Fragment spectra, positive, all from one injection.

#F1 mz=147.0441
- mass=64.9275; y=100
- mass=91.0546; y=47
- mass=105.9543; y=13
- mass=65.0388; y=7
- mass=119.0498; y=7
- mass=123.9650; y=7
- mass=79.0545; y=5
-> Best ion formula, uncertain: C9H7O2+. May be an in-source fragment. Much of the strong signal is not assigned to this ion. Retention 675 s.

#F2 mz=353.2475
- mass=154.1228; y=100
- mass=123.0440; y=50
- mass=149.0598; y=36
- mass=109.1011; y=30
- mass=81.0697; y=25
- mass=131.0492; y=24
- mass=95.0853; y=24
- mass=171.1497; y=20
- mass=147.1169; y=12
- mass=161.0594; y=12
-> Ion formula C24H33O2+; adduct and structure open. Retention 748 s.

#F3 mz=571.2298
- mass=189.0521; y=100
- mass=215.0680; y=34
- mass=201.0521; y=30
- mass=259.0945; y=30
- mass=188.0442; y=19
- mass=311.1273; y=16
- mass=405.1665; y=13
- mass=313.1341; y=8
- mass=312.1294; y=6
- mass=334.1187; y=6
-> Formula: undetermined. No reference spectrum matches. Retention 733 s.

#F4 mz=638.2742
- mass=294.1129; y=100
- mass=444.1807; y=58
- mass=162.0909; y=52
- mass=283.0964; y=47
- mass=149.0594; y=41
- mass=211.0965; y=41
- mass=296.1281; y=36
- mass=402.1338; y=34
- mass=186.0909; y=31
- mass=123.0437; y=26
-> Small ions: 123.0437 C7H7O2+. Formula: undetermined. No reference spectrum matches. Retention 742 s.

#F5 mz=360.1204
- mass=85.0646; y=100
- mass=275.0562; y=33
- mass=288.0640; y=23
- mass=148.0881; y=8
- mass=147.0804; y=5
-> Small ions: 85.0646 C5H9O+. Formula: undetermined. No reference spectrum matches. Retention 607 s.

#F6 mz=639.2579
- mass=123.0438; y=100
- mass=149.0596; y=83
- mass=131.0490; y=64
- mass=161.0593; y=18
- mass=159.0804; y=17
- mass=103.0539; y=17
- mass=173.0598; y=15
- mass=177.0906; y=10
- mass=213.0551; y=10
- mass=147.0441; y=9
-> Best ion formula, uncertain: C38H39O9+. Retention 596 s.

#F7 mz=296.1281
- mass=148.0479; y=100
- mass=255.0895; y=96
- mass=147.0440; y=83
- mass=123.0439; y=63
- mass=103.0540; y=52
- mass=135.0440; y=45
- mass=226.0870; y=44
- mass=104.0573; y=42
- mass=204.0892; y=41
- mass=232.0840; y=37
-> Assigned ions: 147.0440 C9H7O2+, 135.0440 C8H7O2+, 123.0439 C7H7O2+, 103.0540 C8H7+. Ion formula C18H18NO3+; adduct and structure open. Much of the strong signal is not assigned to this ion. Retention 596 s.

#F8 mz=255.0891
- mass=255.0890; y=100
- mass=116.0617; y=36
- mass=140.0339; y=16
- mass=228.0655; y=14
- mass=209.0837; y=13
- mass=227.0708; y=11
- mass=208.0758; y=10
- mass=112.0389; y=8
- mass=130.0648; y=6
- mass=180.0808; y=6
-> Neutral losses: CH2O2 to 209.0837. Small ions: 130.0648 C9H8N+, 112.0389 C5H6NO2+. Often a marker: 130.0648 (indole methylene); isomers are possible. Formula candidates: C12H16ClN2O2+ (91% of fragment height). If right, neutral C12H15ClN2O2, [M+H]+. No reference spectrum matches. Retention 608 s.

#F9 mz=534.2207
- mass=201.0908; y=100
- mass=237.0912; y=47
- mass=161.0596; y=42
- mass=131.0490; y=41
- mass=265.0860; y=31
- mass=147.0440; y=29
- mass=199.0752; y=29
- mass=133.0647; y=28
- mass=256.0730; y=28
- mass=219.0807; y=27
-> Formula: undetermined. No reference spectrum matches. Retention 682 s.

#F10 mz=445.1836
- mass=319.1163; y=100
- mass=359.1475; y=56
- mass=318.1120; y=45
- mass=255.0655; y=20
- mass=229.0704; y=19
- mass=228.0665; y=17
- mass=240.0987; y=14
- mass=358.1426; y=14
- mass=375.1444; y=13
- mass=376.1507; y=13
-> Best ion formula, uncertain: C22H30NaO8+. Retention 591 s.

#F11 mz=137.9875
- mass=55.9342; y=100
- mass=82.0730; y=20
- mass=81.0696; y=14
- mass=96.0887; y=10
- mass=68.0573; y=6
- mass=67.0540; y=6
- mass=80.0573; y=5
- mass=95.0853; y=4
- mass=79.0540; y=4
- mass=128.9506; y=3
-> Formula: undetermined. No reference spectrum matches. Retention 700 s.

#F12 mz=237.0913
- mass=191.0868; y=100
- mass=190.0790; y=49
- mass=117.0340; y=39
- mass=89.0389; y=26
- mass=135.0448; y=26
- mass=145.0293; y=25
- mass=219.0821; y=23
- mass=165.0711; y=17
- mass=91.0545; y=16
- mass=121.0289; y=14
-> Best ion formula, uncertain: C16H13O2+. May be an in-source fragment. Retention 692 s.

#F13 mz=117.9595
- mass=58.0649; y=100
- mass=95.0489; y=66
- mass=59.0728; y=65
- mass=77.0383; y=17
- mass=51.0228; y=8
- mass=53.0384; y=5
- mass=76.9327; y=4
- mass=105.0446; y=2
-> Formula: undetermined. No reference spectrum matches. Retention 761 s.

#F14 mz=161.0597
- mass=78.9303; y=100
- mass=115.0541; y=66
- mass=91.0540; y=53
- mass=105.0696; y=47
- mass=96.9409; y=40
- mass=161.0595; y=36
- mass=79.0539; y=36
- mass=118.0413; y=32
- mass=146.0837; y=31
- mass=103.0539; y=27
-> Neutral losses: CH2O2 to 115.0541. Ion formula C10H9O2+; adduct and structure open. Retention 649 s.

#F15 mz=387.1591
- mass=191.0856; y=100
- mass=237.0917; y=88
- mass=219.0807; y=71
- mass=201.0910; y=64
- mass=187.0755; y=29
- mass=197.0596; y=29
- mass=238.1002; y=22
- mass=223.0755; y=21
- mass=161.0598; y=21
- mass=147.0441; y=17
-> Best ion formula, uncertain: C25H23O4+. Retention 690 s.

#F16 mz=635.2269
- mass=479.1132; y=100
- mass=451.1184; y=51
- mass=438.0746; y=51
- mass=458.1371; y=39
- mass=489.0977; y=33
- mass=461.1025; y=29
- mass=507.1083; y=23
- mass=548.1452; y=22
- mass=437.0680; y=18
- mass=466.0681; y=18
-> Formula: undetermined. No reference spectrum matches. Retention 738 s.

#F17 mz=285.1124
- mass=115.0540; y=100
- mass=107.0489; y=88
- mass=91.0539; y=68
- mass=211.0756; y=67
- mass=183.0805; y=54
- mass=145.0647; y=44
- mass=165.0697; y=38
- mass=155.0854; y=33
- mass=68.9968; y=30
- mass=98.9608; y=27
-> Peaks explained: 211.0756 C14H11O2+, 115.0540 C9H7+, 107.0489 C7H7O+, 91.0539 C7H7+. Best ion formula, uncertain: C17H17O4+. Retention 615 s.
Candidates for C17H16O4 [M+H]+, with the chance of each: 14% 2-[3-(2-formylphenoxy)propoxy]benzaldehyde, O=Cc1ccccc1OCCCOc1ccccc1C=O; 86% something else

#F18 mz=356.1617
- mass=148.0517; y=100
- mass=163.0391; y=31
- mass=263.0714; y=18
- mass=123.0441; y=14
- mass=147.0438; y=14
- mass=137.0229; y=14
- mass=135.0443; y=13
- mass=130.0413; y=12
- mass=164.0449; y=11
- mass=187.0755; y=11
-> Small ions: 123.0441 C7H7O2+. Formula: undetermined. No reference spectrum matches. Retention 734 s.

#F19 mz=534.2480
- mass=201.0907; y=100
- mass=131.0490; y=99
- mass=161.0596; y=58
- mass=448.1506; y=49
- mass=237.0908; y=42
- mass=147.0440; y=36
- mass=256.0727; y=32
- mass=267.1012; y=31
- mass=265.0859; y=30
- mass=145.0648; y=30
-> Formula candidates: C31H36NO7+ (96% of fragment height); C23H40N3O9S+ (96% of fragment height). If right, neutral C31H35NO7, [M+H]+. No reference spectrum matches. Retention 688 s.

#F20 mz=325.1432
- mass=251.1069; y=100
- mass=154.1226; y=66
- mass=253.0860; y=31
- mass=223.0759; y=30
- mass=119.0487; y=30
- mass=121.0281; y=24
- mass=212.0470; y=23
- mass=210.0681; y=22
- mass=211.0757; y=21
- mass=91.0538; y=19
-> Best ion formula, uncertain: C20H21O4+. Retention 653 s.

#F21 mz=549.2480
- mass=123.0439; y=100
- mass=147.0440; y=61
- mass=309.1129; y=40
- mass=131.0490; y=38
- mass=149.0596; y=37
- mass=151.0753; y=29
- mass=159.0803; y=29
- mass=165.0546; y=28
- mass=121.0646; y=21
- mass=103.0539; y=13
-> Peaks explained: 159.0803 C11H11O+, 151.0753 C9H11O2+, 149.0596 C9H9O2+, 147.0440 C9H7O2+, 131.0490 C9H7O+, 123.0439 C7H7O2+. Best ion formula, uncertain: C32H37O8+. Retention 714 s.

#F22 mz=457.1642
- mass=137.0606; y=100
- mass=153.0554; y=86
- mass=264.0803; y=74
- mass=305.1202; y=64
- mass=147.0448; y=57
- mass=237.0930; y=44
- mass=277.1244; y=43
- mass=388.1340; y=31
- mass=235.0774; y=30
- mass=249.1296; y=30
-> Formula: undetermined. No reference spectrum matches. Retention 646 s.

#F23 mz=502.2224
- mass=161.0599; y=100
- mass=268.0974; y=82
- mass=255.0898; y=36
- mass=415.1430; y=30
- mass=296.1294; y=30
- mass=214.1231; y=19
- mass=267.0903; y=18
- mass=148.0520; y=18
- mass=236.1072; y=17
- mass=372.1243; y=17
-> Formula: undetermined. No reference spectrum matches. Retention 658 s.

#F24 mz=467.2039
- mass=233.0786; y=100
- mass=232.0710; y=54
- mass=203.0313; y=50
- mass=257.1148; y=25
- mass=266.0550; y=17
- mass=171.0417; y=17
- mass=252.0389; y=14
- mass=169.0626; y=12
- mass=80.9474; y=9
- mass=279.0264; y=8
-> Formula: undetermined. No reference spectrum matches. Retention 629 s.

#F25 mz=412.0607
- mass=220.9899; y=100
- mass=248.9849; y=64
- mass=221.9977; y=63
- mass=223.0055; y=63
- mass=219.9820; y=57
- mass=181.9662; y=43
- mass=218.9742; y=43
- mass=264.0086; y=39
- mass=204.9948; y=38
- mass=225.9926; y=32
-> Formula candidates: C16H15FN3O7S+ (100% of fragment height). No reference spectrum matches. Retention 622 s.

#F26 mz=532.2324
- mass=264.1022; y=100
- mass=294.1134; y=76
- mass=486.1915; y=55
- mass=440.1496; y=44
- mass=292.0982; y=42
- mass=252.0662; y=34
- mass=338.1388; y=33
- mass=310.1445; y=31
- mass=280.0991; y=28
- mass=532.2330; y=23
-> Formula: undetermined. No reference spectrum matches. Retention 690 s.

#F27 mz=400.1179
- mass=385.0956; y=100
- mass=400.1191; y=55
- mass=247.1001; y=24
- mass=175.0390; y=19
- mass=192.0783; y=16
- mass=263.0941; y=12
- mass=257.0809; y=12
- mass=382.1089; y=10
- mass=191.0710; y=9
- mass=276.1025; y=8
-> Best ion formula, uncertain: C24H18NO5+. Retention 646 s.

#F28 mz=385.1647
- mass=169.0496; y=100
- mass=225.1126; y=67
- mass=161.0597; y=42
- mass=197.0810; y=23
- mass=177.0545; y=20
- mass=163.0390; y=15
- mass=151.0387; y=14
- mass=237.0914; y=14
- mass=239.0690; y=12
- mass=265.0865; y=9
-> Best ion formula, uncertain: C22H25O6+. This scan alone may not settle the call. Retention 755 s.

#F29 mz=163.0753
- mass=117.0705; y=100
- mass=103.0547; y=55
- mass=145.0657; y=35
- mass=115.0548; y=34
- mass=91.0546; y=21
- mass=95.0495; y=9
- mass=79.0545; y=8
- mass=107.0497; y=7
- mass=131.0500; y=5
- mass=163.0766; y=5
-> Neutral losses: CH2O2 to 117.0705, C2H4O2 to 103.0547. C10H11O2+; most likely C10H12O3 as [M+H-H2O]+. No structure assigned. This scan alone may not settle the call. Retention 636 s.
Candidates for C10H12O3 [M+H-H2O]+, with the chance of each: 21% 7-methoxy-2-methyl-2,3-dihydro-1-benzofuran-3-ol, COc1cccc2c1OC(C)C2O; 79% something else

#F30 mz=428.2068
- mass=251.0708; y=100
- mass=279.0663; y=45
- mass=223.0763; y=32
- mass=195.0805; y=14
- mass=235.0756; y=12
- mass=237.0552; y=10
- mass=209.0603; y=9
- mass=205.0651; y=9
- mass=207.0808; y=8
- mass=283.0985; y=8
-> Ion formula C24H30NO6+; adduct and structure open. Retention 714 s.

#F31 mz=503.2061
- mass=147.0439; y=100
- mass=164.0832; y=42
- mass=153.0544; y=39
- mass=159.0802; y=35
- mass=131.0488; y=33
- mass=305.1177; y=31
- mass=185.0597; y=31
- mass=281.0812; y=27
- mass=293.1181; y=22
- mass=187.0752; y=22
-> Fragment formulas: 281.0812 C17H13O4+, 185.0597 C12H9O2+, 159.0802 C11H11O+, 153.0544 C8H9O3+, 147.0439 C9H7O2+, 131.0488 C9H7O+. Best ion formula, uncertain: C30H31O7+. Retention 726 s.

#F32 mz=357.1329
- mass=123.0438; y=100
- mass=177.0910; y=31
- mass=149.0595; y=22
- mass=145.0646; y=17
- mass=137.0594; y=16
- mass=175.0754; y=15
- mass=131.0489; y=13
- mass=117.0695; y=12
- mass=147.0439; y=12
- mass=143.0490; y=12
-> Peaks explained: 177.0910 C11H13O2+, 123.0438 C7H7O2+. C20H21O6+; most likely C20H20O6 as [M+H]+. No structure assigned. Retention 606 s.

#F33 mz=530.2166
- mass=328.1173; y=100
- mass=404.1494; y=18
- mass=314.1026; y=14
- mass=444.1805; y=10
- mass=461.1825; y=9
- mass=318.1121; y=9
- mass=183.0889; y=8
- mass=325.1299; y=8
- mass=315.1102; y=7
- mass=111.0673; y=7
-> Formula candidates: C31H32NO7+ (97% of fragment height). If right, neutral C31H31NO7, [M+H]+. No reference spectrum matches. Retention 601 s.

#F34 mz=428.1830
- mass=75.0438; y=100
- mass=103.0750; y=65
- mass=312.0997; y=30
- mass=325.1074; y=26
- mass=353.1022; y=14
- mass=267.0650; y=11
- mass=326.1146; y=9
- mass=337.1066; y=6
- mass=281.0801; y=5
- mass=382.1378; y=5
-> Small ions: 103.0750 C5H11O2+, 75.0438 C3H7O2+. Formula: undetermined. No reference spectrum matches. Retention 766 s.

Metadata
Source: Piper
Mass spectrometer: Orbitrap ID-X
Preparation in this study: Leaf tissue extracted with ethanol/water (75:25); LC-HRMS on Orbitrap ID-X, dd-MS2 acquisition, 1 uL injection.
Extract: ethanol/water 75:25
Material: leaf
Method: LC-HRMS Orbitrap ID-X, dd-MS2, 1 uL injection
Dataset: Piper Plants LC-HRMS Screening
Keywords: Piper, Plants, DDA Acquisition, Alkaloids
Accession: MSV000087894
